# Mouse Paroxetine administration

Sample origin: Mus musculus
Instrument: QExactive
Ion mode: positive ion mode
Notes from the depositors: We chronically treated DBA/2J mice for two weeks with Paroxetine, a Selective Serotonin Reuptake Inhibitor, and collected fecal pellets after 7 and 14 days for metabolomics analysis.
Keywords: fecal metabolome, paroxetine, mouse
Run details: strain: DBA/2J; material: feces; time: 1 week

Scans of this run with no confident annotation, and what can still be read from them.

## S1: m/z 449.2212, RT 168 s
strong (>30%): 86.097 [C5H12N+] 120.081 72.081 [C4H10N+] 70.065 [C4H8N+]
medium (5-30%): 272.175 [C16H22N3O+] 84.081 [C5H10N+] 159.091 [C10H11N2+] 116.071 [C5H10NO2+] 130.065 [C9H8N+] 143.118 [C7H15N2O+] 129.102 118.086 [C5H12NO2+] 144.081 [C10H10N+] 255.149
Interpretation: [M+H]+ of C22H32N4O4S; a weak lead is CSCCC(NC(=O)C(Cc1c[nH]c2ccccc12)NC(=O)C(N)CC(C)C)C(=O)O or something close to it. (p = 0.51)

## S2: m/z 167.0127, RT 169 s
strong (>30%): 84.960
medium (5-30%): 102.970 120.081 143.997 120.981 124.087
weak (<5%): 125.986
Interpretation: Likely calcium adduct ion: CaC5H7N2O2+. (p = 0.86)

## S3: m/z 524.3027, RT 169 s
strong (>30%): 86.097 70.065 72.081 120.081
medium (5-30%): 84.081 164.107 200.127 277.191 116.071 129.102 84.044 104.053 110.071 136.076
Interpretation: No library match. No formula scored well. Low-mass fragments fit 116.071 C5H10NO2+, 86.097 C5H12N+, 84.081 C5H10N+, 84.044 C4H6NO+, 72.081 C4H10N+, 70.065 C4H8N+. Commonly read as 86.097 (leucine or isoleucine immonium), 84.081 (lysine or pipecolate immonium), 70.065 (proline immonium), though other structures fit.

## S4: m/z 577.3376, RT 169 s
strong (>30%): 120.081 86.097 [C5H12N+] 143.118 [C7H15N2O+] 72.081 [C4H10N+]
medium (5-30%): 171.113 [C8H15N2O2+] 70.065 [C4H8N+] 177.102 [C10H13N2O+] 276.134 [C14H18N3O3+] 205.097 [C11H13N2O2+] 279.170 [C15H23N2O3+] 84.081 [C5H10N+] 245.165 [C15H21N2O+] 121.084 347.172 [C17H23N4O4+]
Interpretation: C28H45N6O7+; most likely C28H44N6O7 as [M+H]+. No structure assigned. (p = 0.87)

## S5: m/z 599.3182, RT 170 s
strong (>30%): 86.097 [C5H12N+] 70.065 [C4H8N+] 72.081 [C4H10N+] 339.164 599.316 [precursor]
medium (5-30%): 84.081 [C5H10N+] 120.081 486.234 129.102 110.071 [C5H8N3+] 136.076 [C8H10NO+] 84.044 [C4H6NO+] 116.071 [C5H10NO2+] 185.165 [C10H21N2O+]
Interpretation: C28H44N6NaO7+; most likely C28H44N6O7 as [M+Na]+. No structure assigned. Likely class: Polypeptides. A better scan would help confirm this. (p = 0.88)

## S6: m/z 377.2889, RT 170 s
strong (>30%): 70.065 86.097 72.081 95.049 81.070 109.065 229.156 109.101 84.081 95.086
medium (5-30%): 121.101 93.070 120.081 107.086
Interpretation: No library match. No formula scored well. Low-mass fragments fit 121.101 C9H13+, 109.101 C8H13+, 107.086 C8H11+, 95.086 C7H11+, 93.070 C7H9+, 86.097 C5H12N+, 84.081 C5H10N+, 81.070 C6H9+, 72.081 C4H10N+, 70.065 C4H8N+. Commonly read as 86.097 (leucine or isoleucine immonium), 84.081 (lysine or pipecolate immonium), 70.065 (proline immonium), though other structures fit.

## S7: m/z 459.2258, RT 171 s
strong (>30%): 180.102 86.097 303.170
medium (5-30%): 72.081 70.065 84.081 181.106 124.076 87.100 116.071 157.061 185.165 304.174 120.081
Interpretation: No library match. No formula scored well. Low-mass fragments fit 116.071 C5H10NO2+, 86.097 C5H12N+, 84.081 C5H10N+, 72.081 C4H10N+, 70.065 C4H8N+. Commonly read as 86.097 (leucine or isoleucine immonium), 84.081 (lysine or pipecolate immonium), 70.065 (proline immonium), though other structures fit.

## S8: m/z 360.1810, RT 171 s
strong (>30%): 81.070 [C6H9+] 163.075 [C10H11O2+] 86.097 [C5H12N+] 95.086 [C7H11+] 307.262 84.081 [C5H10N+] 109.101 [C8H13+] 121.101 [C9H13+] 85.065 [C5H9O+] 70.065 [C4H8N+] 111.080 [C7H11O+] 170.060 [C11H8NO+] 69.070 [C5H9+] 123.117 [C9H15+]
Interpretation: Best ion formula, uncertain: C20H26NO5+. A better scan would help confirm this. (p = 0.63).
Possible structures for C20H25NO5 [M+H]+ (probability): CC(C)C12OC1C1OC13C1(C)CCC4=C(COC4=O)C1CC1OC13C2N 11%; CC(C=CC12OC1(C)CCCC2(C)C)OC(=O)c1ccc([N+](=O)[O-])cc1 3%; none of these 86%

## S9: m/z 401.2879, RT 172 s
strong (>30%): 401.288 [precursor]
medium (5-30%): 86.097 [C5H12N+] 84.081 [C5H10N+] 70.066 [C4H8N+]
weak (<5%): 72.081 [C4H10N+] 120.081 116.070 [C5H10NO2+] 384.121 309.087 327.096 129.102 84.044 [C4H6NO+] 132.102 [C6H14NO2+] 82.065 [C5H8N+]
Interpretation: [M+H]+ of C18H36N6O4; probably isoleucylleucylarginine, CCC(C)C(N)C(=O)NC(CC(C)C)C(=O)NC(CCCN=C(N)N)C(=O)O or a near isomer. A better scan would help confirm this. (p = 0.77)

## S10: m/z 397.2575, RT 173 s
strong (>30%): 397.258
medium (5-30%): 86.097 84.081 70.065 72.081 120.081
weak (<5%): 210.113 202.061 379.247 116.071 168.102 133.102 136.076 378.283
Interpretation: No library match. No formula scored well. Precursor loses H2O to 379.247. Low-mass fragments fit 133.102 C10H13+, 116.071 C5H10NO2+, 86.097 C5H12N+, 84.081 C5H10N+, 72.081 C4H10N+, 70.065 C4H8N+. Commonly read as 86.097 (leucine or isoleucine immonium), 84.081 (lysine or pipecolate immonium), 70.065 (proline immonium), though other structures fit.

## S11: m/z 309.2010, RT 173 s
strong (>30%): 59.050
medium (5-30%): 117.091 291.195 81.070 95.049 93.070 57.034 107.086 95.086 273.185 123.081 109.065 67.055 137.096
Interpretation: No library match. No formula scored well. Low-mass fragments fit 107.086 C8H11+, 95.086 C7H11+, 93.070 C7H9+, 81.070 C6H9+, 67.055 C5H7+, 59.050 C3H7O+, 57.034 C3H5O+.

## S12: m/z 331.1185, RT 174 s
strong (>30%): 149.060 [C9H9O2+] 295.096 [C18H15O4+] 267.101 [C17H15O3+]
medium (5-30%): 249.091 [C17H13O2+] 277.086 [C18H13O3+] 107.049 [C7H7O+] 296.099 221.096 [C16H13O+] 86.097 253.085 [C16H13O3+] 225.091 [C15H13O2+] 268.105 105.033 [C7H5O+] 84.081
Interpretation: Best ion formula, uncertain: C18H19O6+. This ion alone may not settle the call. (p = 0.78)

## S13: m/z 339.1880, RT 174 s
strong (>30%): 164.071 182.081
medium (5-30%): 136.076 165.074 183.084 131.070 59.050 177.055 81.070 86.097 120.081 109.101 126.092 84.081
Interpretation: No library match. No formula scored well. Low-mass fragments fit 109.101 C8H13+, 86.097 C5H12N+, 84.081 C5H10N+, 81.070 C6H9+, 59.050 C3H7O+.

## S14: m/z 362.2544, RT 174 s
strong (>30%): 87.044 [C4H7O2+] 291.195 [C18H27O3+]
medium (5-30%): 273.184 [C18H25O2+] 137.096 [C9H13O+] 309.206 [C18H29O4+] 81.070 [C6H9+] 173.118 [C9H17O3+] 107.086 [C8H11+] 204.063 86.097 95.086 [C7H11+] 70.065 109.101 [C8H13+] 147.117 [C11H15+]
Interpretation: [M+NH4]+ of C18H32O6; a weak lead is delta14-9-PhytoF, CCC(O)C=CC(O)C1CC(O)C(CCCCCCCC(=O)O)O1 or something close to it. (p = 0.57).
Possible structures for C18H32O6 [M+NH4]+ (probability): delta14-10-PhytoF, CCC(O)C=CC1OC(C(O)CCCCCCCC(=O)O)CC1O 13%; delta14-9-PhytoF, CCC(O)C=CC(O)C1CC(O)C(CCCCCCCC(=O)O)O1 9%; delta10-13-PhytoF, CCC1OC(C(O)C=CC(O)CCCCCCCC(=O)O)CC1O 4%; FA 18:2+4O, CCC(O)C1CC(O)C(C=CC(O)CCCCCCCC(=O)O)O1 4%; none of these 70%

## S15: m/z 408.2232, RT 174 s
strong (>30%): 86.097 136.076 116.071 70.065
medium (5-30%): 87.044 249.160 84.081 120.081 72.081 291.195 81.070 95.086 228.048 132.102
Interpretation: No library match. No formula scored well. Low-mass fragments fit 116.071 C5H10NO2+, 95.086 C7H11+, 87.044 C4H7O2+, 86.097 C5H12N+, 84.081 C5H10N+, 81.070 C6H9+, 72.081 C4H10N+, 70.065 C4H8N+. Commonly read as 86.097 (leucine or isoleucine immonium), 84.081 (lysine or pipecolate immonium), 70.065 (proline immonium), though other structures fit.

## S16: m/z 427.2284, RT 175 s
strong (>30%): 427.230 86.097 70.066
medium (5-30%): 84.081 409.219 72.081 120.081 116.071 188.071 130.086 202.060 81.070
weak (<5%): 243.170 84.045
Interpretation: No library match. Tentative formulas, best first: C17H35N2O10+, score 0.58. The first would be C17H34N2O10 as [M+H]+. If C17H35N2O10+: fragments: 409.219 C17H33N2O9+, 243.170 C12H23N2O3+, 188.071 C11H10NO2+, 130.086 C6H12NO2+, 116.071 C5H10NO2+, 86.097 C5H12N+, 84.081 C5H10N+, 84.045 C4H6NO+, 81.070 C6H9+, 72.081 C4H10N+, 70.066 C4H8N+. Precursor loses H2O to 409.219.

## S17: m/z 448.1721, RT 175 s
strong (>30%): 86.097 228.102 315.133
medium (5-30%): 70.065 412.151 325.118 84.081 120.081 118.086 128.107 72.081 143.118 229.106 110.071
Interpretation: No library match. Tentative formulas, best first: C21H26N3O8+, score 0.20; C22H30N3O3S2+, score 0.11. Precursor loses 2 H2O to 412.151. Low-mass fragments fit 118.086 C5H12NO2+, 86.097 C5H12N+, 84.081 C5H10N+, 72.081 C4H10N+, 70.065 C4H8N+. Commonly read as 86.097 (leucine or isoleucine immonium), 84.081 (lysine or pipecolate immonium), 70.065 (proline immonium), though other structures fit.

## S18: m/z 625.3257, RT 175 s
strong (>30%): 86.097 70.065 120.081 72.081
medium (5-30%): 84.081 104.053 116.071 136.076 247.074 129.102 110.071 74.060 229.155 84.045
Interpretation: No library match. No formula scored well. Low-mass fragments fit 116.071 C5H10NO2+, 86.097 C5H12N+, 84.081 C5H10N+, 84.045 C4H6NO+, 74.060 C3H8NO+, 72.081 C4H10N+, 70.065 C4H8N+. Commonly read as 86.097 (leucine or isoleucine immonium), 84.081 (lysine or pipecolate immonium), 70.065 (proline immonium), though other structures fit.

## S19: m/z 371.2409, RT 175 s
strong (>30%): 371.241 [precursor]
medium (5-30%): 86.096 [C5H12N+] 70.065 [C4H8N+] 89.060 [C4H9O2+] 317.211 299.199 [C15H27N2O4+]
weak (<5%): 84.081 [C5H10N+] 133.086 [C6H13O3+] 72.081 [C4H10N+] 81.070 [C6H9+] 335.222 109.101 [C8H13+] 95.086 [C7H11+] 116.071 [C5H10NO2+]
Interpretation: Best ion formula, uncertain: C15H35N2O8+. The call may need more than this one scan. (p = 0.54)

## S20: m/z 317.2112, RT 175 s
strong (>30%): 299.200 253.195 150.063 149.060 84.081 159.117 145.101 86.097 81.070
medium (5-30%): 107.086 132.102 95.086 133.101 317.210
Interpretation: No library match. No formula scored well. Precursor loses H2O to 299.200, CH2O2 + H2O to 253.195. Low-mass fragments fit 159.117 C12H15+, 145.101 C11H13+, 133.101 C10H13+, 107.086 C8H11+, 95.086 C7H11+, 86.097 C5H12N+, 84.081 C5H10N+, 81.070 C6H9+. Commonly read as 86.097 (leucine or isoleucine immonium), 84.081 (lysine or pipecolate immonium), though other structures fit.

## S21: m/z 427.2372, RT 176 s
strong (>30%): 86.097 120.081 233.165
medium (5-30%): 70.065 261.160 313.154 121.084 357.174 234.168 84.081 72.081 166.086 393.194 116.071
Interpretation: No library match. No formula scored well. Low-mass fragments fit 116.071 C5H10NO2+, 86.097 C5H12N+, 84.081 C5H10N+, 72.081 C4H10N+, 70.065 C4H8N+. Commonly read as 86.097 (leucine or isoleucine immonium), 70.065 (proline immonium), though other structures fit.

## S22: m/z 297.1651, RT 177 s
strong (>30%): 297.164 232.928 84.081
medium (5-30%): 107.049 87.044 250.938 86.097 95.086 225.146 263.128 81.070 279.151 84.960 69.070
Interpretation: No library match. No formula scored well. Low-mass fragments fit 95.086 C7H11+, 87.044 C4H7O2+, 86.097 C5H12N+, 84.081 C5H10N+, 81.070 C6H9+, 69.070 C5H9+. Commonly read as 86.097 (leucine or isoleucine immonium), 84.081 (lysine or pipecolate immonium), though other structures fit.

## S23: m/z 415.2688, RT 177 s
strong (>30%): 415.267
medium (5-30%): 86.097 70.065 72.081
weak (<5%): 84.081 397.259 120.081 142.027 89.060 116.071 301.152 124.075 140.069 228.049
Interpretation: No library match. Tentative formulas, best first: C23H35N4O3+, score 0.10. Precursor loses H2O to 397.259. Low-mass fragments fit 116.071 C5H10NO2+, 89.060 C4H9O2+, 86.097 C5H12N+, 84.081 C5H10N+, 72.081 C4H10N+, 70.065 C4H8N+. Commonly read as 89.060 (polyethylene glycol unit), 86.097 (leucine or isoleucine immonium), 84.081 (lysine or pipecolate immonium), though other structures fit.

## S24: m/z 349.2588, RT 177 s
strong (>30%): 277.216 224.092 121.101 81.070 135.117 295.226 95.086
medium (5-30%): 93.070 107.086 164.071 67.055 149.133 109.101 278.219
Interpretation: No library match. No formula scored well. Precursor loses 3 H2O to 295.226. Low-mass fragments fit 149.133 C11H17+, 135.117 C10H15+, 121.101 C9H13+, 109.101 C8H13+, 107.086 C8H11+, 95.086 C7H11+, 93.070 C7H9+, 81.070 C6H9+, 67.055 C5H7+.

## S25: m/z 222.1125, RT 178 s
strong (>30%): 222.113 [precursor] 119.049 [C8H7O+] 58.066 [C3H8N+] 178.123 [C11H16NO+] 73.029 [C3H5O2+]
medium (5-30%): 89.060 163.039 [C9H7O3+] 91.054 [C7H7+] 107.086 [C8H11+] 81.070 [C6H9+] 95.085 [C7H11+] 135.044 [C8H7O2+] 199.996 71.086 [C5H11+]
Interpretation: C12H16NO3+; most likely C12H15NO3 as [M+H]+. No structure assigned. (p = 0.85)

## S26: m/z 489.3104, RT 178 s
strong (>30%): 86.097 [C5H12N+] 70.065 [C4H8N+] 104.053 [C4H10NS+] 199.181 [C11H23N2O+] 263.142 229.155 [C11H21N2O3+]
medium (5-30%): 227.175 [C12H23N2O2+] 120.081 116.071 [C5H10NO2+] 72.081 [C4H10N+] 140.068 84.081 [C5H10N+] 56.050 [C3H6N+] 89.060
Interpretation: Best ion formula, uncertain: C23H45N4O5S+. (p = 0.76)

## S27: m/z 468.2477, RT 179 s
strong (>30%): 156.077 [C6H10N3O2+] 110.071 [C5H8N3+] 344.173
medium (5-30%): 86.097 [C5H12N+] 468.248 [precursor] 345.177 70.066 [C4H8N+] 84.081 [C5H10N+] 120.081 343.165 285.160 72.081 [C4H10N+] 116.071 [C5H10NO2+] 157.081
Interpretation: Best ion formula, uncertain: C24H35N3NaO5+. This ion alone may not settle the call. (p = 0.89)

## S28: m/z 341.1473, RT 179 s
strong (>30%): 341.148 [precursor] 217.071
medium (5-30%): 131.070 [C6H11O3+] 59.050 [C3H7O+] 84.081 [C5H10N+] 218.075 111.080 [C7H11O+]
weak (<5%): 313.152 [C16H22N2NaO3+] 130.065 [C9H8N+] 179.118 [C10H15N2O+] 147.065 [C6H11O4+] 70.066 [C4H8N+] 126.092 [C7H12NO+] 86.096 [C5H12N+]
Interpretation: C17H22N2NaO4+; most likely C17H22N2O4 as [M+Na]+. No structure assigned. This ion alone may not settle the call. (p = 0.89)

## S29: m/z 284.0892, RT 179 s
strong (>30%): 284.089 [precursor] 89.060
medium (5-30%): 107.049 [C7H7O+] 133.086 136.037 [C5H7NNaO2+] 81.070 [C6H9+] 95.085 [C7H11+] 84.081 [C5H10N+] 239.148 73.029 [C3H5O2+] 121.101 [C9H13+] 109.101 [C8H13+] 107.085 [C8H11+] 133.101 [C10H13+]
Interpretation: Best ion formula, uncertain: C14H15NNaO4+. (p = 0.56).
Possible structures for C14H15NO4 [M+Na]+ (probability): O=C(CCc1ccc(O)cc1)N1CCC2OC2C1=O (in silico) 12%; none of these 88%
